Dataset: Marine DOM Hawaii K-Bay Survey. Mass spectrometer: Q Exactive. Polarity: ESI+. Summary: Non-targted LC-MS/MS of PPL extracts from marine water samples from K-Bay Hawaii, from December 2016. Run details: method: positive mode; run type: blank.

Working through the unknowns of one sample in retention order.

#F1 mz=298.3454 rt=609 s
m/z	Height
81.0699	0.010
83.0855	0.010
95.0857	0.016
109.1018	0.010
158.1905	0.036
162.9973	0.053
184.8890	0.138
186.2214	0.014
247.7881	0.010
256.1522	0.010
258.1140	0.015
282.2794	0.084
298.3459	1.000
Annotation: Ion formula probably C20H44N+. This scan alone may not settle the call.

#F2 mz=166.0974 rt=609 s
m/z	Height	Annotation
84.9598	0.204
102.9702	0.040
124.0869	1.000	C6H10N3+
125.0709	0.079	C6H9N2O+
125.0822	0.074
125.0903	0.077
166.0973	0.321	precursor
Annotation: Likely formula C8H11N3O ([M+H]+, ion C8H12N3O+). (p = 0.86).
Structure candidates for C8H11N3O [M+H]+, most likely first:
  N-(2,4-diaminophenyl)acetamide, CC(=O)Nc1ccc(N)cc1N 0.08
  CC(=O)Nc1cnc(C)nc1C (in silico) 0.05
  N-(2,5-dimethylpyrimidin-4-yl)acetamide, CC(=O)Nc1nc(C)ncc1C (in silico) 0.03
  something else 0.84

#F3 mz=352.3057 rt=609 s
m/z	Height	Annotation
80.9480	0.373
83.0856	0.101	C6H11+
85.1013	0.441	C6H13+
89.0598	1.000
90.0629	0.043
90.9767	0.356
107.0703	0.037
124.0869	0.147
133.0859	0.496
134.0891	0.034
142.9385	0.089
148.0868	0.127
151.0957	0.069	C6H15O4+
158.9635	0.182
177.1122	0.124
195.1226	0.638	C8H19O5+
196.1270	0.086
216.9233	0.076
226.9520	0.034
230.1401	0.856
311.1247	0.152
335.2787	0.532	C18H39O5+
336.2831	0.133
Annotation: Likely formula C18H38O5 ([M+NH4]+, ion C18H42NO5+). (p = 0.73).
Structure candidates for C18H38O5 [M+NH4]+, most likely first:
  2-[2-[2-(2-decoxyethoxy)ethoxy]ethoxy]ethanol, CCCCCCCCCCOCCOCCOCCOCCO 0.12
  2-[2-[2-[2-(8-methylnonoxy)ethoxy]ethoxy]ethoxy]ethanol, CC(C)CCCCCCCOCCOCCOCCOCCO 0.08
  2-[2-[2-[2-(5-methylnonoxy)ethoxy]ethoxy]ethoxy]ethanol, CCCCC(C)CCCCOCCOCCOCCOCCO 0.06
  something else 0.74

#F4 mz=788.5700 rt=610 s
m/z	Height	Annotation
87.0441	0.093	C4H7O2+
97.0648	0.191	C6H9O+
108.9573	0.037
115.0753	1.000	C6H11O2+
117.0909	0.703	C6H13O2+
175.1327	0.212	C9H19O3+
233.1758	0.044	C12H25O4+
426.6911	0.042
563.4611	0.061
722.7668	0.043
Annotation: Ion formula probably C39H82NO14+. (p = 0.65).
Structure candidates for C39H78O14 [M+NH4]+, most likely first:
  CC(O)COC(C)COC(C)COC(C)COC(C)COC(C)COC(C)COC(C)COC(C)COC(C)COC(C)COC(C)COCC1CO1 (in silico) 0.16
  something else 0.84

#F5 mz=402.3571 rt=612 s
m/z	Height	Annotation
129.9869	0.046
283.2626	1.000	C18H35O2+
284.2660	0.287
402.3583	0.241	precursor
Annotation: Ion formula probably C23H48NO4+. (p = 0.60).
Structure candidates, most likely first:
  2-hexadecanoyloxyethyl-bis(2-hydroxyethyl)-methylazanium, CCCCCCCCCCCCCCCC(=O)OCC[N+](C)(CCO)CCO as [M]+ 0.37
  2-(2-prop-2-enoxyethoxy)ethyl hexadecanoate, C=CCOCCOCCOC(=O)CCCCCCCCCCCCCCC as [M+NH4]+ 0.04
  something else 0.59

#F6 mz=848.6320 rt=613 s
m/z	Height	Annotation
87.0441	0.034
99.0811	0.033
115.0755	0.181	C6H11O2+
117.0911	1.000	C6H13O2+
175.1328	0.378	C9H19O3+
233.1746	0.111	C12H25O4+
447.3460	0.041	C28H47O4+
Annotation: [M+NH4]+ of C42H86O15, probably CC(O)COC(C)COC(C)COC(C)COC(C)COC(C)COC(C)COC(C)COC(C)COC(C)COC(C)COC(C)COC(C)COC(C)CO. Likely class: Organooxygen compounds. (p = 0.78).
Structure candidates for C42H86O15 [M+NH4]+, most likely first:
  CC(O)COC(C)COC(C)COC(C)COC(C)COC(C)COC(C)COC(C)COC(C)COC(C)COC(C)COC(C)COC(C)COC(C)CO 0.78
  something else 0.22

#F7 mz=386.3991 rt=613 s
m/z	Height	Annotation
81.0792	0.018
81.0843	0.021
88.0756	0.025	C4H10NO+
90.9766	0.022
182.8940	0.031
228.2333	0.031	C14H30NO+
246.2432	0.281	C14H32NO2+
276.7521	0.024
341.1946	0.037
342.3744	0.022	C22H48NO+
345.2006	0.031
346.2051	0.031
386.3996	1.000	precursor
Annotation: Ion formula probably C24H52NO2+. This scan alone may not settle the call. (p = 0.84).
Structure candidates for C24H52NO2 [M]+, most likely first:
  didecyl-(2,3-dihydroxypropyl)-methylazanium, CCCCCCCCCC[N+](C)(CCCCCCCCCC)CC(O)CO 0.14
  something else 0.86

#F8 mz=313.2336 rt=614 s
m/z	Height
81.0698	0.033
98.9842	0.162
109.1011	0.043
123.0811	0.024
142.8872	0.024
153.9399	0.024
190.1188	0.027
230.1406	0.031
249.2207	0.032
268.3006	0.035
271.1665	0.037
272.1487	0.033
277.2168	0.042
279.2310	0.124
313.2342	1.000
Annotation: Ion formula probably C16H34NaO4+. Another ion of the same compound would help confirm this.
